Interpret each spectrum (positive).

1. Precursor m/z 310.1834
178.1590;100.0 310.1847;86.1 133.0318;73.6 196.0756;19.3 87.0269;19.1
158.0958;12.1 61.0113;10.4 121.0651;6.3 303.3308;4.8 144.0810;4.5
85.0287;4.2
Formula candidates: C17H28NO2S+ (score 0.74, explains 67%). The first would be C17H27NO2S as [M+H]+. Under C17H28NO2S+: main product ions: 178.1590 C12H20N+, 144.0810 C10H10N+, 133.0318 C5H9O2S+, 121.0651 C8H9O+, 87.0269 C4H7S+, 85.0287 C4H5O2+, 61.0113 C2H5S+. RT 176 s.

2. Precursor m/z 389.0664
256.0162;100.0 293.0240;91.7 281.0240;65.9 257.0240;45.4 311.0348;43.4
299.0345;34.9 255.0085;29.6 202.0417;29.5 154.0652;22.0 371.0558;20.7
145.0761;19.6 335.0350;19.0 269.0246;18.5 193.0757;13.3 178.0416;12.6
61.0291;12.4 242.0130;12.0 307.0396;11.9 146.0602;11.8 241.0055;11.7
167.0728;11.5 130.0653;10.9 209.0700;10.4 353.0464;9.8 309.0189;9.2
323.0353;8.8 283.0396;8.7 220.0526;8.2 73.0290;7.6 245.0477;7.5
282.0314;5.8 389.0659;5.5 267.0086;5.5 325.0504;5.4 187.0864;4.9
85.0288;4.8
C16H19Cl2N2O5+; most likely C16H18Cl2N2O5 as [M+H]+. No structure assigned. RT 170 s.
Assigned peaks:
389.0659 precursor
371.0558 C16H17Cl2N2O4+ (H2O lost)
353.0464 C16H15Cl2N2O3+ (2 H2O lost)
335.0350 C16H13Cl2N2O2+ (3 H2O lost)
325.0504 C15H15Cl2N2O2+ (CH2O2 + H2O lost)
323.0353 C15H13Cl2N2O2+ (CH6O3 lost)
311.0348 C14H13Cl2N2O2+ (C2H6O3 lost)
309.0189 C14H11Cl2N2O2+ (C2H8O3 lost)
299.0345 C13H13Cl2N2O2+ (C3H6O3 lost)
293.0240 C14H11Cl2N2O+ (C2H8O4 lost)
283.0396 C13H13Cl2N2O+
281.0240 C13H11Cl2N2O+
269.0246 C12H11Cl2N2O+
267.0086 C12H9Cl2N2O+
257.0240 C11H11Cl2N2O+
256.0162 C14H7ClNO2+
255.0085 C11H9Cl2N2O+
245.0477 C13H10ClN2O+
242.0130 C11H10Cl2NO+
220.0526 C12H11ClNO+
209.0700 C7H14ClN2O3+
202.0417 C12H9ClN+
193.0757 C13H9N2+
187.0864 C11H11N2O+
178.0416 C10H9ClN+
167.0728 C12H9N+•
154.0652 C11H8N+
146.0602 C9H8NO+
145.0761 C9H9N2+
130.0653 C9H8N+
85.0288 C4H5O2+
73.0290 C3H5O2+
61.0291 C2H5O2+

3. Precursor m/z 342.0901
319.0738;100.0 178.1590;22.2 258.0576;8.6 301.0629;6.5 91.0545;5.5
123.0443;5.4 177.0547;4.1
Low-mass fragments fit 123.0443 C7H7O2+, 91.0545 C7H7+. RT 136 s.

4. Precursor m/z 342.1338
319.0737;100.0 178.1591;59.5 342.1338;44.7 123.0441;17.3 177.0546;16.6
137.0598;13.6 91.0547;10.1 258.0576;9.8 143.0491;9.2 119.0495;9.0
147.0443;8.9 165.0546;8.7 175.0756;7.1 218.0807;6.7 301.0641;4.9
Low-mass fragments fit 143.0491 C10H7O+, 123.0441 C7H7O2+, 91.0547 C7H7+. RT 136 s.

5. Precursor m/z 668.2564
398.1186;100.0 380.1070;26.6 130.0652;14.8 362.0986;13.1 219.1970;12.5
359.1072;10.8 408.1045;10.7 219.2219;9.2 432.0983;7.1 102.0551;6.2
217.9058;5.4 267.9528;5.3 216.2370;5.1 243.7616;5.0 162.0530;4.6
Low-mass fragments fit 130.0652 C9H8N+, 102.0551 C4H8NO2+. RT 152 s.

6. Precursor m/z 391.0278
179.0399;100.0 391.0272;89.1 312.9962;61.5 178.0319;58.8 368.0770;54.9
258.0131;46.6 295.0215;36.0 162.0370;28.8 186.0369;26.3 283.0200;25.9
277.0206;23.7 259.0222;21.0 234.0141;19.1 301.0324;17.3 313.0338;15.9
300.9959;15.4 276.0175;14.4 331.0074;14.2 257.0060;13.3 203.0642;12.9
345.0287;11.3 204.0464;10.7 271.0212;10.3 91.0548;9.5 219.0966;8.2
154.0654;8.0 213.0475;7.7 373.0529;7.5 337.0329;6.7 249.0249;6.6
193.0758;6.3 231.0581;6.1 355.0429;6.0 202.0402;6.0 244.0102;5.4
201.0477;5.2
Precursor loses C2H4O2 to 331.0074. Low-mass fragments fit 91.0548 C7H7+. RT 168 s.

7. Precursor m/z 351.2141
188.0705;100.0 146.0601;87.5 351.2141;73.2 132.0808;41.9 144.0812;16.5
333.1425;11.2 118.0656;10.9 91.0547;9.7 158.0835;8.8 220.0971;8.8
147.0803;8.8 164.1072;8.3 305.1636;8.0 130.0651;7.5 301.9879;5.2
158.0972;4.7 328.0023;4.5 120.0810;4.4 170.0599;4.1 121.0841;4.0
Low-mass fragments fit 164.1072 C10H14NO+, 147.0803 C10H11O+, 146.0601 C9H8NO+, 144.0812 C10H10N+, 132.0808 C9H10N+, 130.0651 C9H8N+, 118.0656 C8H8N+, 91.0547 C7H7+. RT 162 s.

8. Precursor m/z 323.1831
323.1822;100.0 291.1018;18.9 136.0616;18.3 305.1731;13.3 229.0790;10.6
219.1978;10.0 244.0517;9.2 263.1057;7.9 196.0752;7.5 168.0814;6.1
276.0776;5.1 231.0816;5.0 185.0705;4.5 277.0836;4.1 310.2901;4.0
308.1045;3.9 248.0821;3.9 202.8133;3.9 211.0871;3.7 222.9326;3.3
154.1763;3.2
Precursor loses H2O to 305.1731. Low-mass fragments fit 168.0814 C12H10N+, 136.0616 C5H6N5+. RT 175 s.

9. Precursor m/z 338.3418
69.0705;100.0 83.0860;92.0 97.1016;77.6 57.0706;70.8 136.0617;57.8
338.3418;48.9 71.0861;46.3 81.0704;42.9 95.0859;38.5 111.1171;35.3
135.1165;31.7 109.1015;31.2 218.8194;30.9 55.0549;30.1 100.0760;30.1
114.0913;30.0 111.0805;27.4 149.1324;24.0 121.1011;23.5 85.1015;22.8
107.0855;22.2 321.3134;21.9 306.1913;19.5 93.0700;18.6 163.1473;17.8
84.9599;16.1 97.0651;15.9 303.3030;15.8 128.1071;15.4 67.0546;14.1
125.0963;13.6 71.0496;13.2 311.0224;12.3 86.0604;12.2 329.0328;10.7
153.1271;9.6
Probably FA 22:1 amide, C22H43NO, as [M+H]+. RT 138 s.
Assigned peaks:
338.3418 precursor
153.1271 C10H17O+
149.1324 C11H17+
135.1165 C10H15+
128.1071 C7H14NO+
125.0963 C8H13O+
121.1011 C9H13+
114.0913 C6H12NO+
111.1171 C8H15+
111.0805 C7H11O+
109.1015 C8H13+
107.0855 C8H11+
100.0760 C5H10NO+
97.1016 C7H13+
97.0651 C6H9O+
95.0859 C7H11+
93.0700 C7H9+
86.0604 C4H8NO+
85.1015 C6H13+
83.0860 C6H11+
81.0704 C6H9+
71.0861 C5H11+
71.0496 C4H7O+
69.0705 C5H9+
67.0546 C5H7+
57.0706 C4H9+
55.0549 C4H7+

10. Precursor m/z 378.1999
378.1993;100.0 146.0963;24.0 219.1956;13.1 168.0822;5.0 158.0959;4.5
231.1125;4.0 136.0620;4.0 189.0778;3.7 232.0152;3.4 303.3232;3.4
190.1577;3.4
Low-mass fragments fit 146.0963 C10H12N+, 136.0620 C5H6N5+. RT 169 s.

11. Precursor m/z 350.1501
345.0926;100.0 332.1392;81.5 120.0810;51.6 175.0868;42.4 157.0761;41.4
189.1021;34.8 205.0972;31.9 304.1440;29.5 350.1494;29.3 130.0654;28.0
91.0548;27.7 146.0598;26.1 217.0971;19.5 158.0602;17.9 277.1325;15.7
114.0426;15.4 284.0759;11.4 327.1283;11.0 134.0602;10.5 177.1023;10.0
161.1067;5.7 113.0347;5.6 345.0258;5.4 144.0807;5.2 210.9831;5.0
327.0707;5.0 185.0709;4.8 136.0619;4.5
C20H20N3O3+; most likely C20H19N3O3 as [M+H]+. No structure assigned. RT 136 s.
Ranked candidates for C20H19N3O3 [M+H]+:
O=C1NC(Cc2ccccc2)C(=O)N2C1CC1(O)c3ccccc3NC21 0.44
something else 0.56
Assigned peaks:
350.1494 precursor
332.1392 C20H18N3O2+ (H2O lost)
217.0971 C12H13N2O2+
205.0972 C11H13N2O2+
189.1021 C11H13N2O+
185.0709 C11H9N2O+
177.1023 C10H13N2O+
175.0868 C10H11N2O+
161.1067 C10H13N2+
158.0602 C10H8NO+
157.0761 C10H9N2+
146.0598 C9H8NO+
144.0807 C10H10N+
134.0602 C8H8NO+
130.0654 C9H8N+
120.0810 C8H10N+
113.0347 C4H5N2O2+
91.0548 C7H7+

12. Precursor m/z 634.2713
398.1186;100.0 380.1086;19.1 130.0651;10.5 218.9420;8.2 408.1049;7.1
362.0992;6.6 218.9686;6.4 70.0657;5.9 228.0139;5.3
Low-mass fragments fit 130.0651 C9H8N+, 70.0657 C4H8N+. RT 147 s.

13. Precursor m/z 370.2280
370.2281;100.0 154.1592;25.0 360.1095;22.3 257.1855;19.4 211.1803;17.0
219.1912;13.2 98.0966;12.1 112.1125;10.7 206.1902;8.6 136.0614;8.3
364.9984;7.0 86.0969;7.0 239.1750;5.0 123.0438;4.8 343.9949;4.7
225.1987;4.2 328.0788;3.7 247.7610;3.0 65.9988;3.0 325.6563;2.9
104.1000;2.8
Low-mass fragments fit 154.1592 C10H20N+, 112.1125 C7H14N+, 98.0966 C6H12N+, 86.0969 C5H12N+. RT 159 s.

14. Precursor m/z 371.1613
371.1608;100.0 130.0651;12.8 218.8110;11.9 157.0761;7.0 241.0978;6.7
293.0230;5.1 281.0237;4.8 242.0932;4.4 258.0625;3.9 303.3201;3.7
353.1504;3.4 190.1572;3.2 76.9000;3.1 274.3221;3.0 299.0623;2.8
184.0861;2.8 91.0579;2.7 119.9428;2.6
Ion formula probably C21H19N6O+. RT 133 s.

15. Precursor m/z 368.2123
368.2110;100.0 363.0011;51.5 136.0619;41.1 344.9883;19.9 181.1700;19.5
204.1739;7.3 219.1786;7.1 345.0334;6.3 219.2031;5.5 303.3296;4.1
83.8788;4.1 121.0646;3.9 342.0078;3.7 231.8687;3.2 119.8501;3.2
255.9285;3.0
Low-mass fragments fit 136.0619 C5H6N5+, 121.0646 C8H9O+. RT 174 s.

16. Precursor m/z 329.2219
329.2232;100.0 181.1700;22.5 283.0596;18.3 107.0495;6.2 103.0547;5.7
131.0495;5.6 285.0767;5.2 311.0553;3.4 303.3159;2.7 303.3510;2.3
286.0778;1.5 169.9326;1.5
C20H29N2O2+; most likely C20H28N2O2 as [M+H]+. No structure assigned. A better scan would help confirm this. RT 167 s.
Assigned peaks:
329.2232 precursor
181.1700 C11H21N2+
131.0495 C9H7O+
107.0495 C7H7O+
103.0547 C8H7+

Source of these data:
Species: Staphylococcus
Instrument: Q Exactive HF
Preparation in this study: Butanol extraction of culture supernatant; LC-MS/MS on Q Exactive HF.
Study: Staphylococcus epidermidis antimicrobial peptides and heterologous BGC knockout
Tags: Antimicrobial Peptides, Non-targeted Metabolomics
MassIVE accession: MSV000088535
